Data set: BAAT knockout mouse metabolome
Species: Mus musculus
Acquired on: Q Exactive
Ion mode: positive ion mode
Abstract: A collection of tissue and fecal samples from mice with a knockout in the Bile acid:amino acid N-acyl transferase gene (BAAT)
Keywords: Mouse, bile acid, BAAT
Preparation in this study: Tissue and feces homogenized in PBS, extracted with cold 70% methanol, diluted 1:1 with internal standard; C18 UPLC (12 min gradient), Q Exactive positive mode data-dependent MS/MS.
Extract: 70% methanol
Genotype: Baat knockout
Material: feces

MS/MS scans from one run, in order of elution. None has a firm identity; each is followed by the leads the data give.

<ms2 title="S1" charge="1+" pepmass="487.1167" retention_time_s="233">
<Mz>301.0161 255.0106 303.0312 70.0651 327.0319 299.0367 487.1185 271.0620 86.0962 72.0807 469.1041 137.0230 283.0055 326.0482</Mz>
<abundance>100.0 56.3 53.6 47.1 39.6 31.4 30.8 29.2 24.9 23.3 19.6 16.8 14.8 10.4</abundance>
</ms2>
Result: Ranked ion formulas (unconfirmed): C23H23N2O8S+ (score 0.77, explains 92%). If right, neutral C23H22N2O8S, [M+H]+. Assuming C23H23N2O8S+: peaks explained: 327.0319 C17H11O5S+, 326.0482 C17H12NO4S+, 303.0312 C15H11O5S+, 301.0161 C15H9O5S+, 299.0367 C16H11O4S+, 137.0230 C7H5O3+, 86.0962 C5H12N+, 72.0807 C4H10N+, 70.0651 C4H8N+. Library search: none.

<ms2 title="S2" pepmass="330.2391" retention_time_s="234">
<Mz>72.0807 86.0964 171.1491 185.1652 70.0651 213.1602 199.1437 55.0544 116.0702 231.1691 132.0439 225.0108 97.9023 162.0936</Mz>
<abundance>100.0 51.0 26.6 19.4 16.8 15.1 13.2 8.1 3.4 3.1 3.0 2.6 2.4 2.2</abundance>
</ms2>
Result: [M+H]+ of C16H31N3O4; a weak lead is Val-Val-Ile, CCC(C)C(NC(=O)C(NC(=O)C(N)C(C)C)C(C)C)C(=O)O or something close to it. Likely class: Polypeptides.
Ranked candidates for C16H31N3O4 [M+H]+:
Val-Val-Ile, CCC(C)C(NC(=O)C(NC(=O)C(N)C(C)C)C(C)C)C(=O)O 21%
Val-Ile-Val, CCC(C)C(NC(=O)C(N)C(C)C)C(=O)NC(C(=O)O)C(C)C 13%
none of these 66%
Assigned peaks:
55.0544: C4H7+
70.0651: C4H8N+
72.0807: C4H10N+
86.0964: C5H12N+
171.1491: C9H19N2O+
185.1652: C10H21N2O+
199.1437: C10H19N2O2+
213.1602: C11H21N2O2+

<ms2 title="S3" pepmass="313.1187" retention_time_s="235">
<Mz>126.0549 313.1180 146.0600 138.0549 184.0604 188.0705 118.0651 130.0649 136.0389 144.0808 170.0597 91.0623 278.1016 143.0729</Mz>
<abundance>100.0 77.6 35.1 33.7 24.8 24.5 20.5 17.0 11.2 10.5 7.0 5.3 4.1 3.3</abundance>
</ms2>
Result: Tentatively Calipyridone C, Cc1cc(O)cc(=O)n1C(Cc1c[nH]c2ccccc12)C(=O)O (C17H16N2O4, [M+H]+).
Ranked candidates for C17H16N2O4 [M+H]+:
Calipyridone C, Cc1cc(O)cc(=O)n1C(Cc1c[nH]c2ccccc12)C(=O)O 53%
none of these 47%
Assigned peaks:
118.0651: C8H8N+
126.0549: C6H8NO2+
130.0649: C9H8N+
136.0389: C7H6NO2+
138.0549: C7H8NO2+
144.0808: C10H10N+
146.0600: C9H8NO+
170.0597: C11H8NO+
184.0604: C8H10NO4+
188.0705: C11H10NO2+
313.1180: C17H17N2O4+ (precursor)

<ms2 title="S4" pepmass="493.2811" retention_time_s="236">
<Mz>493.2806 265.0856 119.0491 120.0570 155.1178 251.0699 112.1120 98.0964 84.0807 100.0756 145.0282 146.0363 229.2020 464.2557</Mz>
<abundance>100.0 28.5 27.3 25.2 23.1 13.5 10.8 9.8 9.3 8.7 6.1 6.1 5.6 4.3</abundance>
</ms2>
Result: Ion C28H37N4O4+, likely [M+H]+ of C28H36N4O4; structure open.
Ranked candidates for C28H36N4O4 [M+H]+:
O=C1C2c3cc(ccc3OC2c2ccc(O)cc2)C2CC(O)=NCCCN1CCCCNCCCN2 24%
O=C1CC2NCCCNCCCCN(CCCN1)C(=O)C=Cc1ccc(O)c(c1)Oc1ccc2cc1 20%
O=C1CC2NCCCNCCCCN(CCCN1)C(=O)C1c3c(cccc32)OC1c1ccc(O)cc1 6%
O=C1CC2NCCCCNCCCN(CCCN1)C(=O)C1c3cc2ccc3OC1c1ccc(O)cc1 3%
none of these 47%
Assigned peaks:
84.0807: C5H10N+
98.0964: C6H12N+
100.0756: C5H10NO+
112.1120: C7H14N+
119.0491: C8H7O+
120.0570: C8H8O+•
145.0282: C9H5O2+
146.0363: C9H6O2+•
155.1178: C8H15N2O+
229.2020: C11H25N4O+
251.0699: C16H11O3+
265.0856: C17H13O3+
464.2557: C27H34N3O4+
493.2806: C28H37N4O4+ (precursor)

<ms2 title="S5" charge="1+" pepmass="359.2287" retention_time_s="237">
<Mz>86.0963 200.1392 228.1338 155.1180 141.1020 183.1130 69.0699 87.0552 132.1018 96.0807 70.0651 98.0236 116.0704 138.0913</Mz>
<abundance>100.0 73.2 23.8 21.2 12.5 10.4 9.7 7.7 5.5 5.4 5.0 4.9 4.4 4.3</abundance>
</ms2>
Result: [M+H]+ of C16H30N4O5; a weak lead is Asn-Leu-Ile, CCC(C)C(NC(=O)C(CC(C)C)NC(=O)C(N)CC(N)=O)C(=O)O or something close to it.
Ranked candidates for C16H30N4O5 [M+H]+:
Asn-Ile-Ile, CCC(C)C(NC(=O)C(NC(=O)C(N)CC(N)=O)C(C)CC)C(=O)O 10%
Asn-Ile-Leu, CCC(C)C(NC(=O)C(N)CC(N)=O)C(=O)NC(CC(C)C)C(=O)O 4%
Asn-Leu-Ile, CCC(C)C(NC(=O)C(CC(C)C)NC(=O)C(N)CC(N)=O)C(=O)O 4%
none of these 82%
Assigned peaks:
69.0699: C5H9+
70.0651: C4H8N+
86.0963: C5H12N+
87.0552: C3H7N2O+
96.0807: C6H10N+
98.0236: C4H4NO2+
116.0704: C5H10NO2+
132.1018: C6H14NO2+
138.0913: C8H12NO+
141.1020: C7H13N2O+
155.1180: C8H15N2O+
183.1130: C9H15N2O2+
200.1392: C9H18N3O2+
228.1338: C10H18N3O3+

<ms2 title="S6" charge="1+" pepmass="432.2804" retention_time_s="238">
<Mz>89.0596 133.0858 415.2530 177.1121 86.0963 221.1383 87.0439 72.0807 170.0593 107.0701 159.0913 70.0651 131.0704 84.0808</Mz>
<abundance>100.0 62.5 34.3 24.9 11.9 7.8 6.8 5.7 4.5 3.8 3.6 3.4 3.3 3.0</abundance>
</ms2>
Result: Likely Nonaethylene glycol, OCCOCCOCCOCCOCCOCCOCCOCCOCCO (C18H38O10, [M+NH4]+).
Ranked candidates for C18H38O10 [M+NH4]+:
Nonaethylene glycol, OCCOCCOCCOCCOCCOCCOCCOCCOCCO 86%
none of these 14%
Assigned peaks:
87.0439: C4H7O2+
89.0596: C4H9O2+ (*CCOCCO)
133.0858: C6H13O3+ (*CCOCCOCCO)
170.0593: C11H8NO+
177.1121: C8H17O4+ (*CCOCCOCCOCCO)
221.1383: C10H21O5+ (*CCOCCOCCOCCOCCO)
415.2530: C18H39O10+

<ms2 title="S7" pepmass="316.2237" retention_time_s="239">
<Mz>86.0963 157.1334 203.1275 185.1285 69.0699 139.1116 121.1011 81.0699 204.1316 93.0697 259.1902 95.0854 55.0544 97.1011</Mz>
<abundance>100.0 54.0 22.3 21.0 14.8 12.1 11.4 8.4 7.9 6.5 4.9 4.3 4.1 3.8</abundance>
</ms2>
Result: Ion C15H30N3O4+, likely [M+H]+ of C15H29N3O4; structure open.
Assigned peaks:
55.0544: C4H7+
69.0699: C5H9+
81.0699: C6H9+
86.0963: C5H12N+
93.0697: C7H9+
95.0854: C7H11+
121.1011: C9H13+
139.1116: C9H15O+
157.1334: C8H17N2O+
185.1285: C9H17N2O2+
203.1275: C10H19O4+
259.1902: C14H27O4+

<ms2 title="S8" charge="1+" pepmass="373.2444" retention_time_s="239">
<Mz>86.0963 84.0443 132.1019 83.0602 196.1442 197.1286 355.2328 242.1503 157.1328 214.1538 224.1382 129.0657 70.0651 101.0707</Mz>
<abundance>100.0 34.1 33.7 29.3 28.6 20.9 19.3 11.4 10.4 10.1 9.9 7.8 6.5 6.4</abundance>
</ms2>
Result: [M+H]+ of C17H32N4O5; a weak lead is Gln-Leu-Ile, CCC(C)C(NC(=O)C(CC(C)C)NC(=O)C(N)CCC(N)=O)C(=O)O or something close to it.
Ranked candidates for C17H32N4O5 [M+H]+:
Gln-Ile-Leu, CCC(C)C(NC(=O)C(N)CCC(N)=O)C(=O)NC(CC(C)C)C(=O)O 8%
Gln-Leu-Ile, CCC(C)C(NC(=O)C(CC(C)C)NC(=O)C(N)CCC(N)=O)C(=O)O 5%
Gln-Leu-Leu, CC(C)CC(NC(=O)C(CC(C)C)NC(=O)C(N)CCC(N)=O)C(=O)O 5%
none of these 82%
Assigned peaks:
70.0651: C4H8N+
83.0602: C4H7N2+
84.0443: C4H6NO+
86.0963: C5H12N+
101.0707: C4H9N2O+
129.0657: C5H9N2O2+
132.1019: C6H14NO2+
157.1328: C8H17N2O+
196.1442: C10H18N3O+
197.1286: C10H17N2O2+
224.1382: C11H18N3O2+
242.1503: C11H20N3O3+
355.2328: C17H31N4O4+
